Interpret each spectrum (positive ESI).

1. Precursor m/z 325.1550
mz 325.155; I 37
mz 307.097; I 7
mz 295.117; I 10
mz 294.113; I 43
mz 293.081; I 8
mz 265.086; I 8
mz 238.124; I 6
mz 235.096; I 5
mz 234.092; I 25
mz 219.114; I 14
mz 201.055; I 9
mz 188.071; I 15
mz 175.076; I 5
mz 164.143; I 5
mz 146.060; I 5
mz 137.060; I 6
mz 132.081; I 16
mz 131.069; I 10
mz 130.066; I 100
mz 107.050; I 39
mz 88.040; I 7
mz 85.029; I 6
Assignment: Likely formula C19H20N2O3 ([M+H]+, ion C19H21N2O3+). Estimated probability 0.82. Observed at 9.6 min.
Assigned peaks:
  325.155 C19H21N2O3+ (precursor)
  294.113 C18H16NO3+ (CH5N lost)
  238.124 C16H16NO+ (C3H5NO2 lost)
  234.092 C16H12NO+ (C3H9NO2 lost)
  219.114 C12H15N2O2+
  201.055 C12H9O3+
  188.071 C11H10NO2+
  175.076 C11H11O2+
  146.060 C9H8NO+
  137.060 C8H9O2+
  132.081 C9H10N+
  130.066 C9H8N+
  107.050 C7H7O+
  88.040 C3H6NO2+
  85.029 C4H5O2+

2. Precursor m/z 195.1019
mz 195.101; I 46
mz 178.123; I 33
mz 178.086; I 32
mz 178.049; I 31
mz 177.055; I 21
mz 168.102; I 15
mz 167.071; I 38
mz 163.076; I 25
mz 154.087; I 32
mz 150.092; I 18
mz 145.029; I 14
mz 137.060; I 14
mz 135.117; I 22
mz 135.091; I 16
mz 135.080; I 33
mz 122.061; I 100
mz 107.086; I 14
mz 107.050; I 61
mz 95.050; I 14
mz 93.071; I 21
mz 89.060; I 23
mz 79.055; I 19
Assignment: The ion is C11H15O3+. Estimated probability 0.97. Observed at 9.5 min.
Assigned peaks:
  195.101 C11H15O3+ (precursor)
  167.071 C9H11O3+ (C2H4 lost)
  163.076 C10H11O2+ (CH4O lost)
  137.060 C8H9O2+ (C3H6O lost)
  135.080 C9H11O+ (C2H4O2 lost)
  107.086 C8H11+ (C3H4O3 lost)
  107.050 C7H7O+ (C4H8O2 lost)
  95.050 C6H7O+
  93.071 C7H9+
  79.055 C6H7+

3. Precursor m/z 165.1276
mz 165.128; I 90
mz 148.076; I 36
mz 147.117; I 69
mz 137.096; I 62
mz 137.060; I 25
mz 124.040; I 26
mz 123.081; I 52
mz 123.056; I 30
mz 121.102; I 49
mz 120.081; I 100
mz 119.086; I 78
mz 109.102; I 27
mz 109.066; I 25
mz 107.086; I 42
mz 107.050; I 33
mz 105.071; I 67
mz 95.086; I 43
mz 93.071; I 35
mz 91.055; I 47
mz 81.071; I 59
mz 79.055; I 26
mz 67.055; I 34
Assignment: Mass differences fit H2O to 147.117, C2H4 to 137.096, C3H6 to 123.081, C2H6O to 119.086. By mass alone: 147.117 C11H15+, 137.096 C9H13O+, 123.081 C8H11O+, 121.102 C9H13+, 120.081 C8H10N+, 119.086 C9H11+, 109.102 C8H13+, 109.066 C7H9O+, 107.086 C8H11+, 107.050 C7H7O+, 105.071 C8H9+, 95.086 C7H11+, 93.071 C7H9+, 91.055 C7H7+, 81.071 C6H9+, 79.055 C6H7+. No confident formula. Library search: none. Observed at 9.6 min.

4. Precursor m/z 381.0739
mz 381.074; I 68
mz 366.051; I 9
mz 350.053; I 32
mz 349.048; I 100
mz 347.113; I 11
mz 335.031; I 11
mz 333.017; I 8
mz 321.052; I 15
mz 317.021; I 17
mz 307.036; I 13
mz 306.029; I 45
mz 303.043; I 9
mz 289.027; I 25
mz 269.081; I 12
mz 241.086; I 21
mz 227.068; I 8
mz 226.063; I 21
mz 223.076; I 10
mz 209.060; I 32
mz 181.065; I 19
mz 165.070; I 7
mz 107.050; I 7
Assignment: Mass differences fit CH4O to 349.048. By mass alone: 107.050 C7H7O+. No confident formula. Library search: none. Observed at 9.5 min.

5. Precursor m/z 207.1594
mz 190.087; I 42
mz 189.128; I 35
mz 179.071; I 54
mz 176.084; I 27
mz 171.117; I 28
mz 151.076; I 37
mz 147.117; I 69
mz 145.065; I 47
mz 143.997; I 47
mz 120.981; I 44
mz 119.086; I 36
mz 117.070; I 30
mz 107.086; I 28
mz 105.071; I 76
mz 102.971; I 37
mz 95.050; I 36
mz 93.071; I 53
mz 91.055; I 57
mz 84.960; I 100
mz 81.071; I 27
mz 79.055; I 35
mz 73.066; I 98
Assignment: Best ion formula, uncertain: C10H23O4+. Observed at 9.4 min.

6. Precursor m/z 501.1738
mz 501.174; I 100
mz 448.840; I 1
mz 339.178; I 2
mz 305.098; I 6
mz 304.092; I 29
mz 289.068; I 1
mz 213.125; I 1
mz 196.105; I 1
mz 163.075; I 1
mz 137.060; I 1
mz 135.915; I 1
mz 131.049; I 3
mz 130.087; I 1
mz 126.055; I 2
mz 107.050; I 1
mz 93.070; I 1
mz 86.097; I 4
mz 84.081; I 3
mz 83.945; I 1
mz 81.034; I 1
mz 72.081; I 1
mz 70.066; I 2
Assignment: By mass alone: 126.055 C6H8NO2+, 86.097 C5H12N+, 84.081 C5H10N+, 70.066 C4H8N+. No confident formula. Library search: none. Observed at 9.5 min.

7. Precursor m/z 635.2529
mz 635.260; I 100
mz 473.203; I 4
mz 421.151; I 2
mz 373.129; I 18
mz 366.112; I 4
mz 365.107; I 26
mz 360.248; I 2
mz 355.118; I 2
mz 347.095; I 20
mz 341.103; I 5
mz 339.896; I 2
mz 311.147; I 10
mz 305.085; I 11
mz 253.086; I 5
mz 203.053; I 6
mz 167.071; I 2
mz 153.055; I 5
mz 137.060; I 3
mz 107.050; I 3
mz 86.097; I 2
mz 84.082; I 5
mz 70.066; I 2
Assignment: Mass differences fit C12H20O10 to 311.147. By mass alone: 167.071 C9H11O3+, 153.055 C8H9O3+, 107.050 C7H7O+, 86.097 C5H12N+, 84.082 C5H10N+, 70.066 C4H8N+. No confident formula. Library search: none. Observed at 9.4 min.

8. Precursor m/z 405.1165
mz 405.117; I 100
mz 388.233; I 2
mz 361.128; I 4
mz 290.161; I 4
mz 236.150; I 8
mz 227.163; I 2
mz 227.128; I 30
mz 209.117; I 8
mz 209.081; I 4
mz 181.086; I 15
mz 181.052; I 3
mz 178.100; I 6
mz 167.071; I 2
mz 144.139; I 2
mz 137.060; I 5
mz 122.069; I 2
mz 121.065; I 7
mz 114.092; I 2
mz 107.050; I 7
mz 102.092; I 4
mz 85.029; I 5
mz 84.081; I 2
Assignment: Likely formula C15H26O10 ([M+K]+, ion C15H26KO10+). Class: Organooxygen compounds. Another ion of the same compound would help confirm this. Estimated probability 0.89. Observed at 9.5 min.
Assigned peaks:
  405.117 C15H26KO10+ (precursor)
  361.128 C14H26KO8+ (CO2 lost)
  227.128 C12H19O4+
  209.117 C12H17O3+
  209.081 C11H13O4+
  181.086 C10H13O3+
  178.100 C11H14O2+•
  167.071 C9H11O3+
  137.060 C8H9O2+
  121.065 C8H9O+
  107.050 C7H7O+
  85.029 C4H5O2+

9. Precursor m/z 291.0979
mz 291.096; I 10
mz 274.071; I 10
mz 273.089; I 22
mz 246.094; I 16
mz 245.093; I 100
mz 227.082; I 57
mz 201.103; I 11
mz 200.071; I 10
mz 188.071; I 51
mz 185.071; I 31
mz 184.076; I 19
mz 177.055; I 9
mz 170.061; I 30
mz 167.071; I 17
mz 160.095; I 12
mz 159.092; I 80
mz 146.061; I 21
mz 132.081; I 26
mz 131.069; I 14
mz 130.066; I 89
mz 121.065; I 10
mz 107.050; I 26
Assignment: Tentatively Malonyltryptophan, O=C(O)CC(=O)NC(Cc1c[nH]c2ccccc12)C(=O)O (C14H14N2O5, [M+H]+). Class: Carboxylic acids and derivatives. Estimated probability 0.56. Observed at 9.4 min.
Assigned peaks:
  291.096 C14H15N2O5+ (precursor)
  273.089 C14H13N2O4+ (H2O lost)
  245.093 C13H13N2O3+ (CH2O2 lost)
  227.082 C13H11N2O2+ (CH2O2 + H2O lost)
  201.103 C12H13N2O+ (C2H2O4 lost)
  200.071 C12H10NO2+ (C2H5NO3 lost)
  188.071 C11H10NO2+
  185.071 C11H9N2O+
  184.076 C12H10NO+
  177.055 C10H9O3+
  170.061 C11H8NO+
  167.071 C9H11O3+
  159.092 C10H11N2+
  146.061 C9H8NO+
  132.081 C9H10N+
  130.066 C9H8N+
  121.065 C8H9O+
  107.050 C7H7O+
Chance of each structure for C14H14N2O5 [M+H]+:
  Malonyltryptophan, O=C(O)CC(=O)NC(Cc1c[nH]c2ccccc12)C(=O)O, p=0.56
  other, p=0.44

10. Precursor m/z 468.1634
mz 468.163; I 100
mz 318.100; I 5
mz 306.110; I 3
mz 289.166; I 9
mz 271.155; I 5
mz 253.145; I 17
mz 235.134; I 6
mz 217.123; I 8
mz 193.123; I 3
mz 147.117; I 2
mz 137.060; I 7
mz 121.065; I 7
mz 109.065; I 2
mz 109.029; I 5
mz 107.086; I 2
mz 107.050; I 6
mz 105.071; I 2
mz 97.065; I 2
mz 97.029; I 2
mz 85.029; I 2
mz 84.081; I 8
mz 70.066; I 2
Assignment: Likely formula C23H27NO8 ([M+Na]+, ion C23H27NNaO8+). Another ion of the same compound would help confirm this. Estimated probability 0.88. Observed at 9.4 min.
Assigned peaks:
  468.163 C23H27NNaO8+ (precursor)
  318.100 C16H16NO6+
  271.155 C14H23O5+
  253.145 C14H21O4+
  235.134 C14H19O3+
  217.123 C14H17O2+
  193.123 C12H17O2+
  147.117 C11H15+
  137.060 C8H9O2+
  121.065 C8H9O+
  109.065 C7H9O+
  109.029 C6H5O2+
  107.086 C8H11+
  107.050 C7H7O+
  105.071 C8H9+
  97.065 C6H9O+
  97.029 C5H5O2+
  85.029 C4H5O2+
  84.081 C5H10N+
  70.066 C4H8N+

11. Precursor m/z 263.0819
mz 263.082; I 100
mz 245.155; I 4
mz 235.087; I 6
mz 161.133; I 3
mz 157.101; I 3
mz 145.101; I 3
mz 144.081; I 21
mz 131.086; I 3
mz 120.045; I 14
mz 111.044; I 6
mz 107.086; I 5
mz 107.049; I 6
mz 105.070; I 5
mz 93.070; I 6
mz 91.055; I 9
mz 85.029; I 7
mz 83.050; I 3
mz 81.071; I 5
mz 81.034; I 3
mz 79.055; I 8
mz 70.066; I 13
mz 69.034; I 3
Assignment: Best ion formula, uncertain: C16H11N2O2+. Observed at 9.5 min.

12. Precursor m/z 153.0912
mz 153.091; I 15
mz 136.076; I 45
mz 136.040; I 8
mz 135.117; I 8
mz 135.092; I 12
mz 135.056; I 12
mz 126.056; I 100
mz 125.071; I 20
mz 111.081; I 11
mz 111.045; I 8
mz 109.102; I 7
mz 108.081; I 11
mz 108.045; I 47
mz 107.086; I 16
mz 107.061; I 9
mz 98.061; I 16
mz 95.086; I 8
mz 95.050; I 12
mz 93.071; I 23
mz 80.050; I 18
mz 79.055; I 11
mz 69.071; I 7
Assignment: Likely formula C9H12O2 ([M+H]+, ion C9H13O2+). Some main peaks are unassigned, so the spectrum may be mixed. Observed at 9.4 min.

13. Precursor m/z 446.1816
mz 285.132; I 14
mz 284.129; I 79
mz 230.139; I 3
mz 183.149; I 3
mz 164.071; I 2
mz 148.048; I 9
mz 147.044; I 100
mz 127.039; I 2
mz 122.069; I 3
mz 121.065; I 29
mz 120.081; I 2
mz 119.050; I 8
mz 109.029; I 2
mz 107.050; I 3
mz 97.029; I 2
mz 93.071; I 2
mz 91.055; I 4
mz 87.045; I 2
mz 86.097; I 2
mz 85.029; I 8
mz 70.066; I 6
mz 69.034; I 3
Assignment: Tentatively O=C(C=Cc1ccc(OC2OC(CO)C(O)C(O)C2O)cc1)NCCc1ccc(O)cc1 or a related isomer (C23H27NO8, [M+H]+). Class: Organooxygen compounds. Estimated probability 0.52. Observed at 9.4 min.
Assigned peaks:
  284.129 C17H18NO3+
  147.044 C9H7O2+
  121.065 C8H9O+
  119.050 C8H7O+
  85.029 C4H5O2+
  70.066 C4H8N+
Chance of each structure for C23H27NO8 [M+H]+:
  O=C(C=Cc1ccc(O)cc1)NCCc1ccc(OC2OC(CO)C(O)C(O)C2O)cc1, p=0.30
  O=C(C=Cc1ccc(OC2OC(CO)C(O)C(O)C2O)cc1)NCCc1ccc(O)cc1, p=0.30
  other, p=0.40

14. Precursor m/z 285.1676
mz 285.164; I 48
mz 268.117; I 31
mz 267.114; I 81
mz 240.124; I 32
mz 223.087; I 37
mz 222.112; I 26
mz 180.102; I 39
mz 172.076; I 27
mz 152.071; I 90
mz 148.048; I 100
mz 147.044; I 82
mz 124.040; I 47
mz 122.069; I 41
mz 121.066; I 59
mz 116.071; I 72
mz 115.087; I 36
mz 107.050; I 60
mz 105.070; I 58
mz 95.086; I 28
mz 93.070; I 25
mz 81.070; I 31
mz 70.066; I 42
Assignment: By mass alone: 115.087 C5H11N2O+, 105.070 C8H9+, 95.086 C7H11+, 93.070 C7H9+, 81.070 C6H9+. No confident formula. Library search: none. Observed at 9.4 min.

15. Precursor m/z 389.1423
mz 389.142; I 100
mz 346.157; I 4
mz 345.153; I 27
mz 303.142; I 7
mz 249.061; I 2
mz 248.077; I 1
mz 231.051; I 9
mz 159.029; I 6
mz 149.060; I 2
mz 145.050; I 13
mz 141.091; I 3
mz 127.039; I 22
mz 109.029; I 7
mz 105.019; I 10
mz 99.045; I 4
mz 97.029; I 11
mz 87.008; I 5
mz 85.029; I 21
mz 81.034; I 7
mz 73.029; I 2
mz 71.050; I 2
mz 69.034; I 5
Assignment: Best ion formula, uncertain: C15H26NaO10+. Estimated probability 0.68. Observed at 9.5 min.
Assigned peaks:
  389.142 C15H26NaO10+ (precursor)
  345.153 C14H26NaO8+ (CO2 lost)
  303.142 C12H24NaO7+ (C3H2O3 lost)
  249.061 C9H13O8+
  231.051 C9H11O7+
  159.029 C6H7O5+
  149.060 C9H9O2+
  145.050 C6H9O4+
  127.039 C6H7O3+
  109.029 C6H5O2+
  105.019 C3H5O4+
  99.045 C5H7O2+
  97.029 C5H5O2+
  87.008 C3H3O3+
  85.029 C4H5O2+
  81.034 C5H5O+
  73.029 C3H5O2+
  71.050 C4H7O+
  69.034 C4H5O+

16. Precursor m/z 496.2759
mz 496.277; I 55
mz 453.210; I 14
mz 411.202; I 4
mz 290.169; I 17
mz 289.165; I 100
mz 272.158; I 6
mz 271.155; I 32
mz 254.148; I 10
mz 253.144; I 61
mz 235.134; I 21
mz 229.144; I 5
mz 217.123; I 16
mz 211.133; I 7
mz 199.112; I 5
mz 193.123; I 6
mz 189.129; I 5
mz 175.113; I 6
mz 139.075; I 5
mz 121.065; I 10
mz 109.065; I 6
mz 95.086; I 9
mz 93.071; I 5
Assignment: Likely formula C22H38O11 ([M+NH4]+, ion C22H42NO11+). Estimated probability 0.77. Observed at 9.5 min.
Assigned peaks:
  496.277 C22H42NO11+ (precursor)
  411.202 C21H31O8+ (CH11NO3 lost)
  289.165 C14H25O6+
  271.155 C14H23O5+
  253.144 C14H21O4+
  235.134 C14H19O3+
  229.144 C12H21O4+
  217.123 C14H17O2+
  211.133 C12H19O3+
  199.112 C14H15O+
  193.123 C12H17O2+
  189.129 C13H17O+
  175.113 C12H15O+
  139.075 C8H11O2+
  121.065 C8H9O+
  109.065 C7H9O+
  95.086 C7H11+
  93.071 C7H9+

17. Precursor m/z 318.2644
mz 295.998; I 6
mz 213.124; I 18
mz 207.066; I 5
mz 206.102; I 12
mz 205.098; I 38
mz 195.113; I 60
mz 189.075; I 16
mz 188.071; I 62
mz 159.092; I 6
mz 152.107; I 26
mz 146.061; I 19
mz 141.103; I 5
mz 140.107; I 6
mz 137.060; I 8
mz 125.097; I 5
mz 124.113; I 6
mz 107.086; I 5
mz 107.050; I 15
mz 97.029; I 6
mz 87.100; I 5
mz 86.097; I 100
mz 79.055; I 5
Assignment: By mass alone: 159.092 C10H11N2+, 107.050 C7H7O+, 97.029 C5H5O2+, 86.097 C5H12N+, 79.055 C6H7+. No confident formula. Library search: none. Observed at 9.4 min.

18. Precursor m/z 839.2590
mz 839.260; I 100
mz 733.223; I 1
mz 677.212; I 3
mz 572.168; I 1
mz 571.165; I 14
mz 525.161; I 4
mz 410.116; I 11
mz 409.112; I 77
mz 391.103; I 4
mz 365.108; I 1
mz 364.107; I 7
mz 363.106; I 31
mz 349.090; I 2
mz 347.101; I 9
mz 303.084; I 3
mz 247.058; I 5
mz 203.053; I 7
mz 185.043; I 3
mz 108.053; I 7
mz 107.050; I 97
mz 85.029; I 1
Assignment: Best ion formula, uncertain: C36H48NaO21+. Estimated probability 0.51. Observed at 9.4 min.
Assigned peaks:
  839.260 C36H48NaO21+ (precursor)
  571.165 C23H32NaO15+
  409.112 C17H22NaO10+
  391.103 C19H19O9+
  363.106 C16H20NaO8+
  247.058 C11H12NaO5+
  107.050 C7H7O+

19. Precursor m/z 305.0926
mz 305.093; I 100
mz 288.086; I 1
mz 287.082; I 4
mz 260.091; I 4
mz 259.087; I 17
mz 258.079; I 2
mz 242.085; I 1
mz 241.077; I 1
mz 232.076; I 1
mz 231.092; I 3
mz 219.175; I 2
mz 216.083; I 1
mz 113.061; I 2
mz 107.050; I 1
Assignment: Likely formula C18H12N2O3 ([M+H]+, ion C18H13N2O3+). Estimated probability 0.78. Observed at 9.4 min.
Assigned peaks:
  305.093 C18H13N2O3+ (precursor)
  259.087 C17H11N2O+ (CH2O2 lost)
  258.079 C17H10N2O+•
  241.077 C17H9N2+ (CH2O2 + H2O lost)
  232.076 C16H10NO+ (C2H3NO2 lost)
  231.092 C16H11N2+ (C2H2O3 lost)
Chance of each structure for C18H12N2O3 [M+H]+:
  O=C(O)c1cc2c([nH]c3ccccc32)c(-c2ccc(O)cc2)n1, p=0.17
  2-(1-oxo-9H-pyrido[3,4-b]indol-2-yl)benzoic acid, O=C(O)c1ccccc1-n1ccc2c([nH]c3ccccc32)c1=O, p=0.04
  other, p=0.79

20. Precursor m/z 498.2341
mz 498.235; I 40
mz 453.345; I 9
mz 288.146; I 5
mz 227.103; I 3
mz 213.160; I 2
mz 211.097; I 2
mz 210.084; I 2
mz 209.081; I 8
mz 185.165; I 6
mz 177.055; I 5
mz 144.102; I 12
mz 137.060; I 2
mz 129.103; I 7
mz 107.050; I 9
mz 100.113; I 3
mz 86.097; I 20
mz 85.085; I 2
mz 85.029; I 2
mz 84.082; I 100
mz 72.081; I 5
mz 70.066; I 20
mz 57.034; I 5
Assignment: By mass alone: 144.102 C7H14NO2+, 129.103 C6H13N2O+, 107.050 C7H7O+, 86.097 C5H12N+, 84.082 C5H10N+, 72.081 C4H10N+, 70.066 C4H8N+. No confident formula. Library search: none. Observed at 9.4 min.

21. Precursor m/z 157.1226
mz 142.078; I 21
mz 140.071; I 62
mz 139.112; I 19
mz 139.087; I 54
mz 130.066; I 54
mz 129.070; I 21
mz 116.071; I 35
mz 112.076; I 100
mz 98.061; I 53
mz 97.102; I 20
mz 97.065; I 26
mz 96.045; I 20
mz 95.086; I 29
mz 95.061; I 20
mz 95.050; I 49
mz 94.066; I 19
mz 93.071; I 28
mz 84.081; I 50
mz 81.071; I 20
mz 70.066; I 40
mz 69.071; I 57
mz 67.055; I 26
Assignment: Mass differences fit H2O to 139.112, C2H4O2 to 97.102. By mass alone: 112.076 C6H10NO+, 98.061 C5H8NO+, 97.102 C7H13+, 97.065 C6H9O+, 95.086 C7H11+, 84.081 C5H10N+, 81.071 C6H9+, 69.071 C5H9+. No confident formula. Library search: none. Observed at 9.4 min.

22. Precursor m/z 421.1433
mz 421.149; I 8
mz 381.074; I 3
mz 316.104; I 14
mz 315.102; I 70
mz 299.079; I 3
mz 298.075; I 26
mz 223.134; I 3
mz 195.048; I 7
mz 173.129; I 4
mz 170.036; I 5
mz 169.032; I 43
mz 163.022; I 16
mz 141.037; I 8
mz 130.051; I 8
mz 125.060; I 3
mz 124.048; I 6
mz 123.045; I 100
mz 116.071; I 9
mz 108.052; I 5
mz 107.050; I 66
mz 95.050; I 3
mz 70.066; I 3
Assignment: Likely formula C20H24N2O6S ([M+H]+, ion C20H25N2O6S+). Estimated probability 0.84. Observed at 9.4 min.
Assigned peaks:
  421.149 C20H25N2O6S+ (precursor)
  315.102 C13H19N2O5S+
  298.075 C13H16NO5S+
  195.048 C10H11O2S+
  169.032 C8H9O2S+
  163.022 C9H7OS+
  141.037 C7H9OS+
  130.051 C5H8NO3+
  123.045 C7H7O2+
  116.071 C5H10NO2+
  107.050 C7H7O+

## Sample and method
Sample origin: Cyrtopodium glutiniferum
Instrument: Q Exactive Plus
Preparation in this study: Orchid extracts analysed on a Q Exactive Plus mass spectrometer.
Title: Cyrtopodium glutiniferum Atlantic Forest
